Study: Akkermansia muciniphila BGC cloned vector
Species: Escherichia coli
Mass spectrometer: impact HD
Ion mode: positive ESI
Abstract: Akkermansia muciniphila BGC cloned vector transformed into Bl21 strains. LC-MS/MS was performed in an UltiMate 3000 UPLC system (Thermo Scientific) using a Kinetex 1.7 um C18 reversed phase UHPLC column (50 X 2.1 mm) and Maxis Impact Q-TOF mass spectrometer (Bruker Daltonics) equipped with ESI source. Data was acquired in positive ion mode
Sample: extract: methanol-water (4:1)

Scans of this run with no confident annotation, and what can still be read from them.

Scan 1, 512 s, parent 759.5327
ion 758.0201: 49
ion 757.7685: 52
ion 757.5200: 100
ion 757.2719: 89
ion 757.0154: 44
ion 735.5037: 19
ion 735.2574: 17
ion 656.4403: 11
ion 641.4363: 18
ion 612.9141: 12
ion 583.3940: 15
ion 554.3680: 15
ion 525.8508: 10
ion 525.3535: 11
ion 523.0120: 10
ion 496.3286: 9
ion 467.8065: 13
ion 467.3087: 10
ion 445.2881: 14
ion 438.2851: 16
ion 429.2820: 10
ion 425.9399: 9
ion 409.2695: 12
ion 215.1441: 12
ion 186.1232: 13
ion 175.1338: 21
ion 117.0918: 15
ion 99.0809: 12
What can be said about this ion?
By mass alone: 117.0918 C6H13O2+, 99.0809 C6H11O+.

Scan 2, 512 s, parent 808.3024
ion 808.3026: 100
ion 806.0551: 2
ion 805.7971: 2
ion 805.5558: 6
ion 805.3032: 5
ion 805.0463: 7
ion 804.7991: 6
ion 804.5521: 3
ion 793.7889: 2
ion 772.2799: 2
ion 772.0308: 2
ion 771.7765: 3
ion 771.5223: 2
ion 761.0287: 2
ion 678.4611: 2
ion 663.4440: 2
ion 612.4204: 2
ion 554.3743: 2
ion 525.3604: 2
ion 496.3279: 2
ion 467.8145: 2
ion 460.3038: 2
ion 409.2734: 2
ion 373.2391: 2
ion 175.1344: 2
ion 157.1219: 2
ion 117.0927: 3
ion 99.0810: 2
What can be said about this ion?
Losses from the precursor: 2 H2O to 772.2799. By mass alone: 99.0810 C6H11O+.

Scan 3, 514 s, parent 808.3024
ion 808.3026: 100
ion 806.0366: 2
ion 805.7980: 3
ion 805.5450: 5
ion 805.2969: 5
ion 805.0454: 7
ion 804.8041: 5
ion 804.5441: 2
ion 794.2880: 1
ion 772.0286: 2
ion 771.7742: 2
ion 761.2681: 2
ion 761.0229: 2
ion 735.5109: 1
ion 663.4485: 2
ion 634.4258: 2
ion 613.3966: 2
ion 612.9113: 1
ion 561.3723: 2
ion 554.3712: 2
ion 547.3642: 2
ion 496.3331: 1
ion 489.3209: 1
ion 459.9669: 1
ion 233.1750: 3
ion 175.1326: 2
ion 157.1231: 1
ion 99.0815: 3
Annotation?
By mass alone: 157.1231 C9H17O2+.

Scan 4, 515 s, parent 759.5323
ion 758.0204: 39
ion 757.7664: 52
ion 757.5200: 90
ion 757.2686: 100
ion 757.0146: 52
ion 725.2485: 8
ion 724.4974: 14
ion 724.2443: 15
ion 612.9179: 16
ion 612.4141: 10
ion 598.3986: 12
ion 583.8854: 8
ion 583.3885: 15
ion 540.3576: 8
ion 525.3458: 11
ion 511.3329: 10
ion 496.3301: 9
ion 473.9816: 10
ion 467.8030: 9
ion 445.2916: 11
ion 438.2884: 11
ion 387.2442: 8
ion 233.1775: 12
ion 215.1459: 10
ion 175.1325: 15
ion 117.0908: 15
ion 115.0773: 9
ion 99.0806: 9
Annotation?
Losses from the precursor: H2O + NH3 to 724.4974. By mass alone: 99.0806 C6H11O+.

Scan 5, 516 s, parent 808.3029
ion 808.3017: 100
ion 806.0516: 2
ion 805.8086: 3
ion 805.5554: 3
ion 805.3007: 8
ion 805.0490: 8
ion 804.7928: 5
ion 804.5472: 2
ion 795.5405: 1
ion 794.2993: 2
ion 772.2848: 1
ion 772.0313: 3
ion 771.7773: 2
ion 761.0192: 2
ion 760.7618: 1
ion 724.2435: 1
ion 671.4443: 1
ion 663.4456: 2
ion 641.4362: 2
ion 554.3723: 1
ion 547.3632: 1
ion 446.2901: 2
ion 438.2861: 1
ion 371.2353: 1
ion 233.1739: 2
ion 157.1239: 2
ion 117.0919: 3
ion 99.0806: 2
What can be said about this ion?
Losses from the precursor: 2 H2O to 772.2848. By mass alone: 117.0919 C6H13O2+, 99.0806 C6H11O+.

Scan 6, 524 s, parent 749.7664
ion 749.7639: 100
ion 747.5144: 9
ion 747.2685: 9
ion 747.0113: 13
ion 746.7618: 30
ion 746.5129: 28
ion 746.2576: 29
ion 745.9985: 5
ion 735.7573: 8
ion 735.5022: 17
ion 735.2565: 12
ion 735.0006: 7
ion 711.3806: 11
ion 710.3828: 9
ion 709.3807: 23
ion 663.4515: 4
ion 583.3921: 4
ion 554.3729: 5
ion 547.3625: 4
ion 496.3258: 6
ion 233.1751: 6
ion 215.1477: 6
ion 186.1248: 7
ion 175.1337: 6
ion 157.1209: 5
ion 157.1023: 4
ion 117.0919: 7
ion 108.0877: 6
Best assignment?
By mass alone: 117.0919 C6H13O2+.

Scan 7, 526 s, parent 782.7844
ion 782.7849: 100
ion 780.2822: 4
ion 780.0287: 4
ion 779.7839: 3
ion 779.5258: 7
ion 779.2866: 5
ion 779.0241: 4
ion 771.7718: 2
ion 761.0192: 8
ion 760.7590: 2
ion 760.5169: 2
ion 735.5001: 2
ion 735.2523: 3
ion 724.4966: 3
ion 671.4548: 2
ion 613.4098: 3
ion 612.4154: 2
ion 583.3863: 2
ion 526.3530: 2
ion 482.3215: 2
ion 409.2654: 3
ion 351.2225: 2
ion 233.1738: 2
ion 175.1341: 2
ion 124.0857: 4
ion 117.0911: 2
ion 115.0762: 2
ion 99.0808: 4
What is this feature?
By mass alone: 117.0911 C6H13O2+, 115.0762 C6H11O2+, 99.0808 C6H11O+.

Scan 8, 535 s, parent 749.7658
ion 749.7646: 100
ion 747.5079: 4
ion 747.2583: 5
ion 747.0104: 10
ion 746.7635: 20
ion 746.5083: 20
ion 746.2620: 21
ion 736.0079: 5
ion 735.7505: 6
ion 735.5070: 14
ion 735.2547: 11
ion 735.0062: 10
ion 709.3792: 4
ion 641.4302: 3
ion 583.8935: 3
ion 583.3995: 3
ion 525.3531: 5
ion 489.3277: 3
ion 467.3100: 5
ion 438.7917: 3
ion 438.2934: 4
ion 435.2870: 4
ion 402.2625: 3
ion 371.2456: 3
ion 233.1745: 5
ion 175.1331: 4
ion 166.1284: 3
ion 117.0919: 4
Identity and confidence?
By mass alone: 117.0919 C6H13O2+.
